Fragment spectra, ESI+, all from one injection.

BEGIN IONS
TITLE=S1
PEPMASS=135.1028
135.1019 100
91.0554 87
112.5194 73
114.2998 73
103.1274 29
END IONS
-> Ion formula probably C6H15O3+. A better scan would help confirm this. Much of the strong signal is not assigned to this ion. Observed at 1.4 min.

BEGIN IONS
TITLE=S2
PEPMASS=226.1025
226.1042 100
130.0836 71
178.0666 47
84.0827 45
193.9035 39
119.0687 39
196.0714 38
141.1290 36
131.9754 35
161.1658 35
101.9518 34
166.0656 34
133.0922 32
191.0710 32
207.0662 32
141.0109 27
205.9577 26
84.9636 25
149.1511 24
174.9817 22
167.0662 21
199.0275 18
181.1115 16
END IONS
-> Low-mass fragments fit 119.0687 C5H11O3+. No confident formula. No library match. Observed at 2.3 min.

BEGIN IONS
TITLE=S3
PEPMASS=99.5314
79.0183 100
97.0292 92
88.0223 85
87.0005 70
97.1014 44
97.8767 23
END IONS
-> No confident formula. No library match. Observed at 3.8 min.

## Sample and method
Sample origin: Homo sapiens
Acquired on: maXis
Sample metadata: material: skin swab, Foot; time: week 0; method: C18 positive ESI, maXis Q-TOF; treatment: personal products before study; clinical group: healthy
Project: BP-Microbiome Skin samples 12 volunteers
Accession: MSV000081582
